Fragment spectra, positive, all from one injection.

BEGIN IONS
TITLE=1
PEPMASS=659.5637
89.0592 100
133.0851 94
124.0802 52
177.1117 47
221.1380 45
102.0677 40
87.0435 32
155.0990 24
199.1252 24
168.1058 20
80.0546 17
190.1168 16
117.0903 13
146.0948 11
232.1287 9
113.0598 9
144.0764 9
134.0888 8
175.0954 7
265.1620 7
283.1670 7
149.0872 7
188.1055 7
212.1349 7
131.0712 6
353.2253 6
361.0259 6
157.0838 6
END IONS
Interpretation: Low-mass fragments fit 113.0598 C6H9O2+, 89.0592 C4H9O2+, 87.0435 C4H7O2+. Elutes at 266 s.

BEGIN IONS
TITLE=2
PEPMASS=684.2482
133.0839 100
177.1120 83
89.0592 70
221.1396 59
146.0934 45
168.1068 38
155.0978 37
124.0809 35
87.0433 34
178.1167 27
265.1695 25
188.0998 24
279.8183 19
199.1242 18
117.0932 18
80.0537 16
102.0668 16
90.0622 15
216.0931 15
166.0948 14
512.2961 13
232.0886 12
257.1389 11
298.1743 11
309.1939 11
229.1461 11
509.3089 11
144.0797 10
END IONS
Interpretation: Low-mass fragments fit 144.0797 C10H10N+, 89.0592 C4H9O2+, 87.0433 C4H7O2+. Elutes at 267 s.

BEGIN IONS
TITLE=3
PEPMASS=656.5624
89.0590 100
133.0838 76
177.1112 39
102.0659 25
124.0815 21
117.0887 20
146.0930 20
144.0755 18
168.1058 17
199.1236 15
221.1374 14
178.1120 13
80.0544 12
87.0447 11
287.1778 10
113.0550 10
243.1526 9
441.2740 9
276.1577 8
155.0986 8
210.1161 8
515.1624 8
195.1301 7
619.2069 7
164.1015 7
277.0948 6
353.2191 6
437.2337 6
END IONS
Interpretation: Low-mass fragments fit 144.0755 C5H10N3O2+, 89.0590 C4H9O2+, 87.0447 C4H7O2+. Elutes at 267 s.

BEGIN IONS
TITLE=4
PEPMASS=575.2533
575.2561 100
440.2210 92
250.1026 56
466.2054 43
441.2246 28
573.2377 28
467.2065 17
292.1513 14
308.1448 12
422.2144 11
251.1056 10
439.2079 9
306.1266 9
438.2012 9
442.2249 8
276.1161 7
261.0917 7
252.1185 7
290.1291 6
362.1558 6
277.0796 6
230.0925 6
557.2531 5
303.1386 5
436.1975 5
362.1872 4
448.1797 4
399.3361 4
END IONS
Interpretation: Likely para-Hydroxyatorvastatin, CC(C)c1c(C(=O)Nc2ccc(O)cc2)c(-c2ccccc2)c(-c2ccc(F)cc2)n1CCC(O)CC(O)CC(=O)O or a close isomer (C33H35FN2O6, [M+H]+). Class: Pyrroles. Estimated probability 0.90. Elutes at 305 s.
Structure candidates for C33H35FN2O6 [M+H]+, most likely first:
para-Hydroxyatorvastatin, CC(C)c1c(C(=O)Nc2ccc(O)cc2)c(-c2ccccc2)c(-c2ccc(F)cc2)n1CCC(O)CC(O)CC(=O)O 0.38
ortho-Hydroxyatorvastatin, CC(C)c1c(C(=O)Nc2ccccc2O)c(-c2ccccc2)c(-c2ccc(F)cc2)n1CCC(O)CC(O)CC(=O)O 0.12
not listed 0.50
Annotated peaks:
250.1026 = C17H13FN+
252.1185 = C17H15FN+
276.1161 = C19H15FN+
277.0796 = C13H13N2O5+
308.1448 = C20H19FNO+
362.1558 = C23H21FNO2+
422.2144 = C29H27FN2+•
466.2054 = C30H27FN2O2+•
575.2561 = precursor

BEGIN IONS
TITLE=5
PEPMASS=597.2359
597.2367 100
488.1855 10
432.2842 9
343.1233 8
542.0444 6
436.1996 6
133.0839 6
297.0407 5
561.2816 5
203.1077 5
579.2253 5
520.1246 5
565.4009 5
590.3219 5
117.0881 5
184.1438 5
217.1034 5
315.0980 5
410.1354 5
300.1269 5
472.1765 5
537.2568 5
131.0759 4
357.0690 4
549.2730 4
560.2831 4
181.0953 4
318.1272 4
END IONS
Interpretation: Ion formula probably C33H35FN2NaO6+. Another ion of the same compound would help confirm this. Elutes at 306 s.

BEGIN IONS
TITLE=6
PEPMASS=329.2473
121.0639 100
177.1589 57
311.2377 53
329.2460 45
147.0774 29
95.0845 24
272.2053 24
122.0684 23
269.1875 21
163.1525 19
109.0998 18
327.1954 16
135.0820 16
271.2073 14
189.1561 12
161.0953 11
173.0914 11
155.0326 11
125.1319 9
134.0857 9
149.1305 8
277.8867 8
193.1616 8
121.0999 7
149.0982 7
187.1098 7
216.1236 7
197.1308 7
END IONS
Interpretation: Ion formula C22H33O2+; adduct and structure open. Elutes at 318 s.

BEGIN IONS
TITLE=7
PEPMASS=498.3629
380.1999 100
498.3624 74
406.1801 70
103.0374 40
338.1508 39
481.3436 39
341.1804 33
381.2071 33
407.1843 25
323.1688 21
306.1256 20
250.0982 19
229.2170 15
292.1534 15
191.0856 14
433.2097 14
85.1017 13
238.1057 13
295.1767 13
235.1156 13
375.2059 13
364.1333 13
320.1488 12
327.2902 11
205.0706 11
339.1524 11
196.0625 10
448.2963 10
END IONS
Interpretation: Ion formula C24H52NO9+; adduct and structure open. This scan alone may not settle the call. Some main peaks are unassigned, so the spectrum may be mixed. Elutes at 354 s.

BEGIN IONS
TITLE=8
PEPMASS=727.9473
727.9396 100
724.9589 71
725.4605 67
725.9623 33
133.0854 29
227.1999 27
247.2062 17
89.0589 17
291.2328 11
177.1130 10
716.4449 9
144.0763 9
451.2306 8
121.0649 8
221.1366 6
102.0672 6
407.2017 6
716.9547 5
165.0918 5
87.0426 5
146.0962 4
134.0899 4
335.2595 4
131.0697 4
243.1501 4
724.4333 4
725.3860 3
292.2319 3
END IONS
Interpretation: Low-mass fragments fit 146.0962 C10H12N+, 121.0649 C8H9O+, 89.0589 C4H9O2+. Elutes at 372 s.

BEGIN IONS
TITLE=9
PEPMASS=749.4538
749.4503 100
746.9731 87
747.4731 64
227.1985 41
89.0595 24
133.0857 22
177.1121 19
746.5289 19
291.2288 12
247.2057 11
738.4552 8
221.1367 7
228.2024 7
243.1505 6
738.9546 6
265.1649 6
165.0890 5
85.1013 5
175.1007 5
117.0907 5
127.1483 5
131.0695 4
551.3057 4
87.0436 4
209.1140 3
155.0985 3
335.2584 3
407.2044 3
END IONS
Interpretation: Low-mass fragments fit 127.1483 C9H19+, 89.0595 C4H9O2+, 85.1013 C6H13+. Elutes at 372 s.

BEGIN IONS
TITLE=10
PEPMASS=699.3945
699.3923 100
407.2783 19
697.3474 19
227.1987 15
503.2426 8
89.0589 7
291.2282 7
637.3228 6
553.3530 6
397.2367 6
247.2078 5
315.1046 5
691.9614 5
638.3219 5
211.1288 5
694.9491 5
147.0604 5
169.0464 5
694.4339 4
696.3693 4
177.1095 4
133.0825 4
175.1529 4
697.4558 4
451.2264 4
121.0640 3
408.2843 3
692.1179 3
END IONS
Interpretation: Ion formula probably C34H60NaO13+. Another ion of the same compound would help confirm this. Elutes at 375 s.

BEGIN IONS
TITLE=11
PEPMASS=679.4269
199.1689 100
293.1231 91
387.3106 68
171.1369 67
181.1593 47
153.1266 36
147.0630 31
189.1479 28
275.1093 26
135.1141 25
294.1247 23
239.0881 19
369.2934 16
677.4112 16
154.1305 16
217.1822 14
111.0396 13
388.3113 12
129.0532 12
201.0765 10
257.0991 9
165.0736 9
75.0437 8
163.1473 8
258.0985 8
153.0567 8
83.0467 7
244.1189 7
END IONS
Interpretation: Tentatively CCCCCCCCCC(CC(=O)OC(CCCCCCC)CC(=O)O)OC1OC(C)C(O)C(O)C1OC1OC(C)C(O)C(O)C1O or a related isomer (C34H62O13, [M+H]+). Class: Fatty Acyls. Estimated probability 0.52. Elutes at 388 s.
Structure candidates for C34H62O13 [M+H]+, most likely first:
CCCCCCCCCC(CC(=O)OC(CCCCCCC)CC(=O)O)OC1OC(C)C(O)C(O)C1OC1OC(C)C(O)C(O)C1O 0.18
CCCCCCCCCC(CC(=O)O)OC(=O)CC(CCCCCCC)OC1OC(C)C(O)C(O)C1OC1OC(C)C(O)C(O)C1O 0.14
not listed 0.68
Annotated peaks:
75.0437 = C3H7O2+
153.1266 = C10H17O+
163.1473 = C12H19+
171.1369 = C10H19O2+
181.1593 = C12H21O+
189.1479 = C10H21O3+
199.1689 = C12H23O2+
201.0765 = C9H13O5+
293.1231 = C12H21O8+
387.3106 = C22H43O5+

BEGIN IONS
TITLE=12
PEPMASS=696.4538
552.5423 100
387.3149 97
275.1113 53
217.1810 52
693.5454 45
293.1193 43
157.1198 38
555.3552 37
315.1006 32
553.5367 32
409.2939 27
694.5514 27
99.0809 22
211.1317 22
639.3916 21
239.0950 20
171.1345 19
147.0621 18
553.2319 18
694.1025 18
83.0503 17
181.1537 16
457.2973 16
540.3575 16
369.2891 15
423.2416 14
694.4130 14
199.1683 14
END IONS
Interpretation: Ion formula C34H66NO13+; adduct and structure open. This scan alone may not settle the call. Elutes at 388 s.

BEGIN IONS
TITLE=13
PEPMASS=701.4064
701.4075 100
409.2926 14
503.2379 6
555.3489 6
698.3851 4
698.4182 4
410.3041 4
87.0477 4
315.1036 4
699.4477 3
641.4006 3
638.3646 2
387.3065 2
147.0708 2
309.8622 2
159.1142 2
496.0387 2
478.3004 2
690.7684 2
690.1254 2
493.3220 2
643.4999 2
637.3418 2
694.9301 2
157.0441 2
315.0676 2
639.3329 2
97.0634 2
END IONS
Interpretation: Ion formula probably C34H62NaO13+. Elutes at 389 s.

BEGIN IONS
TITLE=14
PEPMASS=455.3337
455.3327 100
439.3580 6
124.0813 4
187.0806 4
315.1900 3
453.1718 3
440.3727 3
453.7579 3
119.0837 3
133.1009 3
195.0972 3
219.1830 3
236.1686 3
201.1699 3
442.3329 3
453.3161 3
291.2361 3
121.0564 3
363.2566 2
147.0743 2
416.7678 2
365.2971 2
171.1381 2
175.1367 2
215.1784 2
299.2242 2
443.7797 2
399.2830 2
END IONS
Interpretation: Low-mass fragments fit 171.1381 C10H19O2+, 133.1009 C10H13+. Elutes at 391 s.

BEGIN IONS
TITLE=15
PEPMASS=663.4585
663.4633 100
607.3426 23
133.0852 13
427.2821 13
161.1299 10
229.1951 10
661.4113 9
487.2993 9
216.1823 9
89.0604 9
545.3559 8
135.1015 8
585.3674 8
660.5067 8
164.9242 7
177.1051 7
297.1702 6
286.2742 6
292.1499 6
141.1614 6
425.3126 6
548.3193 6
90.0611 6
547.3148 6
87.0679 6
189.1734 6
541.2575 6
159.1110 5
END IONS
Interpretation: Low-mass fragments fit 135.1015 C6H15O3+, 89.0604 C4H9O2+. Elutes at 404 s.

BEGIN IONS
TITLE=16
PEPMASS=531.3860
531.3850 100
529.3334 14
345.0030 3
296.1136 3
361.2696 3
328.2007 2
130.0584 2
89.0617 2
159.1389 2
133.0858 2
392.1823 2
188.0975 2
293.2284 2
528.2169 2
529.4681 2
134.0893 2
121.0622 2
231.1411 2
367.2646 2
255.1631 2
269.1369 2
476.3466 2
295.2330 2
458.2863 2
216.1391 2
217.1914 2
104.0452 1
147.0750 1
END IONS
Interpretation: Ion formula probably C27H56NaO8+. Another ion of the same compound would help confirm this. Elutes at 409 s.

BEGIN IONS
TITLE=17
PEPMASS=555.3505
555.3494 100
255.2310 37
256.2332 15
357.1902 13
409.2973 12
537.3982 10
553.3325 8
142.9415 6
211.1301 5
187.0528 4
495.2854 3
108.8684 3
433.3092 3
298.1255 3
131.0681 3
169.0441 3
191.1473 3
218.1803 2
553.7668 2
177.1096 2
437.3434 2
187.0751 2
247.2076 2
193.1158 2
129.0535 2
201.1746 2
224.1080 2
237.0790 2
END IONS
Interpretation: Ion C28H52NaO9+, likely [M+Na]+ of C28H52O9; structure open. Class: Fatty Acyls. This scan alone may not settle the call. Estimated probability 0.85. Elutes at 412 s.
Structure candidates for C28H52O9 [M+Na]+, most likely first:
CCCCCCCCCC(CC(=O)O)OC(=O)CC(CCCCCCC)OC1OC(C)C(O)C(O)C1O 0.11
CCCCCCCCCC(CC(=O)OC(CCCCCCC)CC(=O)O)OC1OC(C)C(O)C(O)C1O 0.07
not listed 0.82
Annotated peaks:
129.0535 = C6H9O3+
187.0751 = C12H11O2+
211.1301 = C10H20NaO3+
255.2310 = C16H31O2+
357.1902 = C18H29O7+
555.3494 = precursor

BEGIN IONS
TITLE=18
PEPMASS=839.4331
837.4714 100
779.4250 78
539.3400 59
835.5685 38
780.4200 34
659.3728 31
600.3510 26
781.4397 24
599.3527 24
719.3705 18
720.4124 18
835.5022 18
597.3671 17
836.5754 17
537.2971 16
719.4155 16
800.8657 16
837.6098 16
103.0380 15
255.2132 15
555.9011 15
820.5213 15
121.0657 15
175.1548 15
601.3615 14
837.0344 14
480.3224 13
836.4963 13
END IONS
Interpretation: Low-mass fragments fit 103.0380 C4H7O3+. Elutes at 413 s.

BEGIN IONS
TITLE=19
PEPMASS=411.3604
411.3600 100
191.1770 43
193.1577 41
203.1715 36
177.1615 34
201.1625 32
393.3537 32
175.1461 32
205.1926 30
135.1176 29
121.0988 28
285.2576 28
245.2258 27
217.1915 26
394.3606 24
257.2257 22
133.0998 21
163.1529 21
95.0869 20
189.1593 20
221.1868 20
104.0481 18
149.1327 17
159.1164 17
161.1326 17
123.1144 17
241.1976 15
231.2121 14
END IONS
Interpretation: Ion formula probably C29H47O+. Elutes at 441 s.

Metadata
Organism or sample type: Homo sapiens
Mass spectrometer: maXis impact HD
Preparation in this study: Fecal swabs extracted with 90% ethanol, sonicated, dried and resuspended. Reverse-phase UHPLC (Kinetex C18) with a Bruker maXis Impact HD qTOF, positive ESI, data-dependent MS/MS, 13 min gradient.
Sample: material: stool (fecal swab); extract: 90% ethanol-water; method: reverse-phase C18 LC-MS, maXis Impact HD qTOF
Dataset: American Gut Phase 1 - Metabolomics
